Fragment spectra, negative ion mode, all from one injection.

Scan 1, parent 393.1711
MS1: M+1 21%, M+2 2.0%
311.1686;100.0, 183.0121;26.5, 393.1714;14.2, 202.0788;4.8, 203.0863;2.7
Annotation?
Likely formula C18H30O3S ([M-H+HCOONa]-, ion C19H30NaO5S-). Class: Benzene and substituted derivatives. Another ion of the same compound would help confirm this. Estimated probability 0.81. Retention time: 60 s. CE 33.
Assigned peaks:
  393.1714 = C19H30NaO5S- precursor
  311.1686 = C17H27O3S- (loss of C2H3NaO2)
  183.0121 = C8H7O3S-

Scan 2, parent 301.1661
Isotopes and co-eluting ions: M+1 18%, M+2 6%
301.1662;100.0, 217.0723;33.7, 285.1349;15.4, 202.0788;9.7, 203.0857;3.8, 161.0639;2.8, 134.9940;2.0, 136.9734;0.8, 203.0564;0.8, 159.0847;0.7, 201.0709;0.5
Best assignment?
Tentative formulas, best first: C15H25O6- (50% of fragment height). If right, neutral C15H26O6, [M-H]-. If C15H25O6-: assigned ions: 285.1349 C14H21O6-, 217.0723 C9H13O6-, 134.9940 C3H3O6-. Retention time: 61 s. CE 33.

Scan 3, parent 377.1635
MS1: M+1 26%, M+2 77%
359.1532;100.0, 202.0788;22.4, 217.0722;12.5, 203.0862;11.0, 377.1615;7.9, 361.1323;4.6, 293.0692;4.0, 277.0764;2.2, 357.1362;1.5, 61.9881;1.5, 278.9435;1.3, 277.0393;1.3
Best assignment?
Mass differences fit H2O to 359.1532. Tentative formulas, best first: C20H26ClN2O3- (77% of fragment height); C17H29O7S- (84% of fragment height). If right, neutral C20H27ClN2O3, [M-H]-. If C20H26ClN2O3-: fragment formulas: 361.1323 C19H22ClN2O3-, 359.1532 C20H24ClN2O2-. Retention time: 61 s. CE 33.

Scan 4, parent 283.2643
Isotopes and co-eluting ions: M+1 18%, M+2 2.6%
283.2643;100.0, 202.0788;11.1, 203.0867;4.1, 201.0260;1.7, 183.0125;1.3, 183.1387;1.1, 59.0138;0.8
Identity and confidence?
Likely formula C18H36O2 ([M-H]-, ion C18H35O2-). Retention time: 62 s. CE 33.

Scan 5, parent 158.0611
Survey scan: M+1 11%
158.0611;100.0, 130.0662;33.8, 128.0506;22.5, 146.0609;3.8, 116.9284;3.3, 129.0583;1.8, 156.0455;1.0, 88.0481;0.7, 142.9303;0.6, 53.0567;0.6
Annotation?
[M-H]- of C10H9NO; a weak lead is Indole-3-acetaldehyde, O=CCc1c[nH]c2ccccc12 or something close to it. Class: Indoles and derivatives. Estimated probability 0.63. Retention time: 62 s. CE 33.
Chance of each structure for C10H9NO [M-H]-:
  Indole-3-acetaldehyde, O=CCc1c[nH]c2ccccc12 (0.29)
  not listed (0.71)
Assigned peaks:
  158.0611 = C10H8NO- precursor
  130.0662 = C9H8N- (loss of CO)
  128.0506 = C9H6N- (loss of CH2O)

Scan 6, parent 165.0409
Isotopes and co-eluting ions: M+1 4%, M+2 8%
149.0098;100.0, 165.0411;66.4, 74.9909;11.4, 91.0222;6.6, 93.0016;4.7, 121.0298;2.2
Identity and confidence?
Tentative formulas, best first: C6H13OS2- (81% of fragment height). If right, neutral C6H14OS2, [M-H]-. If C6H13OS2-: main product ions: 149.0098 C5H9OS2-, 91.0222 C3H7OS-, 74.9909 C2H3OS-. Retention time: 63 s. CE 33.

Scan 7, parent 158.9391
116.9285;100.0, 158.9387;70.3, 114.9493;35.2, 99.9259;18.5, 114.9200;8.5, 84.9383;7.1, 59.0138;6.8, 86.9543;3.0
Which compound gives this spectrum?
Likely inorganic or metal-containing ion. Estimated probability 0.80. The spectrum may be mixed. Retention time: 65 s. CE 33.

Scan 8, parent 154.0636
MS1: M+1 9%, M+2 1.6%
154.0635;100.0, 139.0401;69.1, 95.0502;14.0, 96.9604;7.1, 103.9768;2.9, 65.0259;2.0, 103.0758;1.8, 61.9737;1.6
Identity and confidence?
Tentative formulas, best first: C4H13NO3P- (59% of fragment height). Retention time: 65 s. CE 33.

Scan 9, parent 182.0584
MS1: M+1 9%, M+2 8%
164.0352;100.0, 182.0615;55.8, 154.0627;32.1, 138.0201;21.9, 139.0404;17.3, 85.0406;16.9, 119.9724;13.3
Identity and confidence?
Likely metal adduct ion. Estimated probability 0.53. Retention time: 66 s. CE 33.

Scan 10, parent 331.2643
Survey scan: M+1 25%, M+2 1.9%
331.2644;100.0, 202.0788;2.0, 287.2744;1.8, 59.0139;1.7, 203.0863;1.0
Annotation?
Ion formula C22H35O2-; adduct and structure open. Class: Fatty Acyls. This scan alone may not settle the call. Estimated probability 0.91. Retention time: 66 s. CE 33.
Assigned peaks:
  331.2644 = C22H35O2- precursor
  287.2744 = C21H35- (loss of CO2)
  59.0139 = C2H3O2-

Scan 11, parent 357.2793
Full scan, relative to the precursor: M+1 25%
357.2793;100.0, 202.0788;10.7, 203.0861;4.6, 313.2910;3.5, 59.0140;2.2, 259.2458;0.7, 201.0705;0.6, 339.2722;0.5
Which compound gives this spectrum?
Ion formula C24H37O2-; adduct and structure open. Retention time: 66 s. CE 33.

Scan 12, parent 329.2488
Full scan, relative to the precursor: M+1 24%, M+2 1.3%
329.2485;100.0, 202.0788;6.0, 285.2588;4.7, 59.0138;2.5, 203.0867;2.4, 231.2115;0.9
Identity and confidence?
Ion formula C22H33O2-; adduct and structure open. Retention time: 67 s. CE 33.

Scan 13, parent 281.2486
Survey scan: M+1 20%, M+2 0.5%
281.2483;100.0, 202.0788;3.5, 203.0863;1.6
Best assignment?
Ion formula C18H33O2-; adduct and structure open. Retention time: 67 s. CE 33.

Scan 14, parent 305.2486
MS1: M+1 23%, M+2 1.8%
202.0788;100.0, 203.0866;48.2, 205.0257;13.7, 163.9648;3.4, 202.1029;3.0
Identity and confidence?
Likely formula C20H34O2 ([M-H]-, ion C20H33O2-). Some main peaks are unassigned, so the spectrum may be mixed. Retention time: 68 s. CE 33.

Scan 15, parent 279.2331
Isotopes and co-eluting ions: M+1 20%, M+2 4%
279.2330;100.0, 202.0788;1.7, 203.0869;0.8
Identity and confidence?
Best ion formula, uncertain: C18H31O2-. Retention time: 68 s. CE 33.

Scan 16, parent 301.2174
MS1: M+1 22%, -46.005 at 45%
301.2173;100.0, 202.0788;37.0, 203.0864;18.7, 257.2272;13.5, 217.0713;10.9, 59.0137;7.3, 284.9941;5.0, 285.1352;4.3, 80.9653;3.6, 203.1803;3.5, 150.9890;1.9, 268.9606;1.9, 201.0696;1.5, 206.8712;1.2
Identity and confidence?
Ion formula C20H29O2-; adduct and structure open. Retention time: 70 s. CE 33.

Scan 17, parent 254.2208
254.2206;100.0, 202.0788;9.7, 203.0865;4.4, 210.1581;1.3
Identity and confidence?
Ion formula C16H29O2-; adduct and structure open. What was isolated is the M+1 isotope of that ion. Retention time: 70 s. CE 33.

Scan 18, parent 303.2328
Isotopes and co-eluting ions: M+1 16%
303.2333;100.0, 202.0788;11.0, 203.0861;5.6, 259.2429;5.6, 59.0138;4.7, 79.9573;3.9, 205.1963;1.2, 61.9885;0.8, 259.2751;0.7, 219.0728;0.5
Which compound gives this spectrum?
Ion formula C20H31O2-; adduct and structure open. Retention time: 71 s. CE 33.

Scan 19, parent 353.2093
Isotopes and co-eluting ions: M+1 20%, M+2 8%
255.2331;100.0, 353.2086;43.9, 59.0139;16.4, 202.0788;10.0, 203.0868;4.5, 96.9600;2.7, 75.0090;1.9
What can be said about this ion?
Mass differences fit H3PO4 to 255.2331. Tentative formulas, best first: C16H34O6P- (69% of fragment height). If right, neutral C16H35O6P, [M-H]-. If C16H34O6P-: peaks explained: 255.2331 C16H31O2-, 59.0139 C2H3O2-. Retention time: 71 s. CE 33.

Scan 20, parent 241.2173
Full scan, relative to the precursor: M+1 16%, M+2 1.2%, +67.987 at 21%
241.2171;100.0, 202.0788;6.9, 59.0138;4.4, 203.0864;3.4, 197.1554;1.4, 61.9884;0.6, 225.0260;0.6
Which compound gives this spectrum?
Ion formula C15H29O2-; adduct and structure open. Retention time: 71 s. CE 33.

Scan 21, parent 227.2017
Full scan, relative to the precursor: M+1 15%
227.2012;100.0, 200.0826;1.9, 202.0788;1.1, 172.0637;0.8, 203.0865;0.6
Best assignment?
Likely formula C14H28O2 ([M-H]-, ion C14H27O2-). Retention time: 72 s. CE 33.

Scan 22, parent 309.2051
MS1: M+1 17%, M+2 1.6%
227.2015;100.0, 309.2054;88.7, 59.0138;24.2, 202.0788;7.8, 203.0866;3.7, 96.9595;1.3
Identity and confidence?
Tentatively the lipid FA 15:0 (C15H30O2, [M-H+HCOONa]-). Another ion of the same compound would help confirm this. Estimated probability 0.50. Retention time: 72 s. CE 33.
Assigned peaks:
  309.2054 = C16H30NaO4- precursor
  227.2015 = C14H27O2- (loss of C2H3NaO2)
  59.0138 = C2H3O2-

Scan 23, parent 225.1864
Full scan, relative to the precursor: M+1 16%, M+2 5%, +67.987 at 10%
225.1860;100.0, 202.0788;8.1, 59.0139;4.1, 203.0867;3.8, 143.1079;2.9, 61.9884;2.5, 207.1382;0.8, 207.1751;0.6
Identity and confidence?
Ion formula C14H25O2-; adduct and structure open. Retention time: 72 s. CE 33.

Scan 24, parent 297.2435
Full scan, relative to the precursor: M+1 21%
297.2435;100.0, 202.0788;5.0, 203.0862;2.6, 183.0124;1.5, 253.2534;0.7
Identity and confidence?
Likely formula C18H34O3 ([M-H]-, ion C18H33O3-). Retention time: 73 s. CE 33.

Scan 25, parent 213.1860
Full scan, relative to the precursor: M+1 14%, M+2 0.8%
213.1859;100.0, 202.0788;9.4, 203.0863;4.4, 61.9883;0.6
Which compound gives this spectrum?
Best ion formula, uncertain: C13H25O2-. Retention time: 73 s. CE 33.

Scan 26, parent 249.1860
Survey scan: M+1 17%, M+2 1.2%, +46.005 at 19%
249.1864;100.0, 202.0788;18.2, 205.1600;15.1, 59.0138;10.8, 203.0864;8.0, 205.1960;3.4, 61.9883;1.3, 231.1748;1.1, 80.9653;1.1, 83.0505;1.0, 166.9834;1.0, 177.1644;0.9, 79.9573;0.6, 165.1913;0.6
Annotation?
Ion formula C16H25O2-; adduct and structure open. Class: Fatty Acyls. Estimated probability 0.98. Retention time: 73 s. CE 33.
Assigned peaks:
  249.1864 = C16H25O2- precursor
  231.1748 = C16H23O- (loss of H2O)
  205.1960 = C15H25- (loss of CO2)
  205.1600 = C14H21O- (loss of C2H4O)
  177.1644 = C13H21- (loss of C3H4O2)
  83.0505 = C5H7O-
  59.0138 = C2H3O2-

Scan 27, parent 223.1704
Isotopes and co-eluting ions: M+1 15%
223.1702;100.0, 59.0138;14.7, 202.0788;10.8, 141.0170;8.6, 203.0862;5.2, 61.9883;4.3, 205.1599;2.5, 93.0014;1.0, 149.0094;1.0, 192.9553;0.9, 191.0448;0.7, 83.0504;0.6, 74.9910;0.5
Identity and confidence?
Ion formula C14H23O2-; adduct and structure open. Retention time: 74 s. CE 33.

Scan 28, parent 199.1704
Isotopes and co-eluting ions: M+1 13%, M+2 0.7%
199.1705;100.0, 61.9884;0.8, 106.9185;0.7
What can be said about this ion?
Best ion formula, uncertain: C12H23O2-. Retention time: 74 s. CE 33.

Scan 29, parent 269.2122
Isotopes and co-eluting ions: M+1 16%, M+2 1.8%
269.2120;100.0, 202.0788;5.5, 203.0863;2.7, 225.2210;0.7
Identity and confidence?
Ion formula C16H29O3-; adduct and structure open. This scan alone may not settle the call. Retention time: 76 s. CE 33.

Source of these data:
Instrument: Thermo Orbitrap Exploris 120
Study design: Tests whether loss of TIGAR in intestinal epithelium changes glycolysis and pentose phosphate pathway metabolites in mouse colon. Colon tissue from floxed control and epithelium-specific TIGAR knockout mice was compared with and without DSS-induced colitis, 3 mice per group.
Run type: pooled QC
Sample metadata: material: Colon; chromatography: HILIC; ACQUITY UPLC BEH Amide (150 x 2.1 mm, 1.7 μm)
Dataset: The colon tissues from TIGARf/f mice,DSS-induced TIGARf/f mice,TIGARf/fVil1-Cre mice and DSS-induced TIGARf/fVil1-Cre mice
